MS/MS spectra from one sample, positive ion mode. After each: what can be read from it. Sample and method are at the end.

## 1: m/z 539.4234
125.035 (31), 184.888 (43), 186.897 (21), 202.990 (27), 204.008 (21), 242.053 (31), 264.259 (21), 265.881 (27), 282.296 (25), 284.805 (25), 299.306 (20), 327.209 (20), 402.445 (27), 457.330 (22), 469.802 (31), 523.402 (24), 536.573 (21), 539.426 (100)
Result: Ion formula probably C30H60NaO6+. Another ion of the same compound would help confirm this. Much of the strong signal is not assigned to this ion. tR 9.7 min.

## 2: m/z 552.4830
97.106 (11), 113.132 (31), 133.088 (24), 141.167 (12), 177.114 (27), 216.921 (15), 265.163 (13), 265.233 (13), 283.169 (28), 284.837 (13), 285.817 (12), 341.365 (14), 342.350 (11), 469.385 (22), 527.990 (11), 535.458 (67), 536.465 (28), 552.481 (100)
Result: Precursor loses NH3 to 535.458. Fragments with one fitting formula: 113.132 C8H17+. tR 8.9 min.

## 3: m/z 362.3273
76.092 (6), 77.878 (7), 80.948 (5), 86.973 (7), 87.044 (100, C4H7O2+), 88.042 (5), 89.052 (6), 107.063 (5), 139.148 (5, C10H19+), 149.083 (14), 182.157 (6), 197.219 (5), 226.219 (8), 226.952 (10), 227.222 (6), 285.278 (5, C18H37O2+), 345.299 (41, C20H41O4+), 346.302 (9)
Result: Ion formula probably C20H44NO4+. A better scan would help confirm this. (p = 0.78). tR 8.4 min.

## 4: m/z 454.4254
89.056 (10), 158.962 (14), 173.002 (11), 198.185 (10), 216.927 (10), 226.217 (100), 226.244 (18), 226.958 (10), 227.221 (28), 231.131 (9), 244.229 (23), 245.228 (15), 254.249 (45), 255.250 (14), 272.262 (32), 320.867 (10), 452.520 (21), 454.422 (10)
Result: Ion formula probably C28H56NO3+. tR 9.6 min.

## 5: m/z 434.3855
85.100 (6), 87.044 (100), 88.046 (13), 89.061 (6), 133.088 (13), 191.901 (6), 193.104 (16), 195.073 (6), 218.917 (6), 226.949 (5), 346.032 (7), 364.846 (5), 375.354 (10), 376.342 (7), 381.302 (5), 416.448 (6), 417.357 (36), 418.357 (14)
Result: Precursor loses NH3 to 417.357. Fragments with one fitting formula: 87.044 C4H7O2+, 85.100 C6H13+. Candidate ion formulas, none certain: C24H52NO5+, score 0.34. tR 8.9 min.

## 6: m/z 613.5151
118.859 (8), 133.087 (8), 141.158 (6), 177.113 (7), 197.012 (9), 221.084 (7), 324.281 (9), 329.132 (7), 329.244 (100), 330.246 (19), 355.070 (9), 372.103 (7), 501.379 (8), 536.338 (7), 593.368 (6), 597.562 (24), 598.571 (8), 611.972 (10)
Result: Candidate ion formulas, none certain: C35H69N2O6+, score 0.19. tR 8.5 min.

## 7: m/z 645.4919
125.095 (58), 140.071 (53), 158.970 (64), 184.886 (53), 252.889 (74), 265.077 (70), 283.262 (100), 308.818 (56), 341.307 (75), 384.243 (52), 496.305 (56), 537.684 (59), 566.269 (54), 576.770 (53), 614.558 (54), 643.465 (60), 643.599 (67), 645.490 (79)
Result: Ion formula probably C34H70NaO9+. Another ion of the same compound would help confirm this. Much of the strong signal is not assigned to this ion. tR 8.9 min.

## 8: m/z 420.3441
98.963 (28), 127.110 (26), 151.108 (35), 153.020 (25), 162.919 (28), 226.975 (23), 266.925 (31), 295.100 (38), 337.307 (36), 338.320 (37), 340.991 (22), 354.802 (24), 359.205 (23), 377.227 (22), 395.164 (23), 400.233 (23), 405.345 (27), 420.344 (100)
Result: Ion formula probably C24H47NNaO3+. Another ion of the same compound would help confirm this. Much of the strong signal is not assigned to this ion. tR 8.5 min.

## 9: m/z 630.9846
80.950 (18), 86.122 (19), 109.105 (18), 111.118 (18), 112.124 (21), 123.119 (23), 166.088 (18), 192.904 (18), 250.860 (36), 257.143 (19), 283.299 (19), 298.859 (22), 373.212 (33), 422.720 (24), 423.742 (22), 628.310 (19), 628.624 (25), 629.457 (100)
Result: Fragments with one fitting formula: 111.118 C8H15+. tR 9.4 min.

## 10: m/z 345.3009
86.984 (6), 87.044 (100, C4H7O2+), 88.050 (10), 107.079 (9), 149.081 (14, C6H13O4+), 217.777 (7), 226.213 (9), 276.812 (8), 288.830 (7), 303.091 (14), 303.292 (11), 329.991 (4), 331.213 (8)
Result: Ion formula probably C20H41O4+. A better scan would help confirm this. (p = 0.75). tR 8.4 min.

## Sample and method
Source given for the study: Homo sapiens
Acquired on: maXis
Preparation in this study: Products extracted in 50:50 ethanol/water, dried, resuspended with internal standards (fluconazole, amitriptyline); UPLC C18 column, maXis Q-TOF, positive ESI, data-dependent MS/MS, m/z 80-2000.
Material: personal beauty product
Method: UPLC-Q-TOF maXis positive mode
Dataset: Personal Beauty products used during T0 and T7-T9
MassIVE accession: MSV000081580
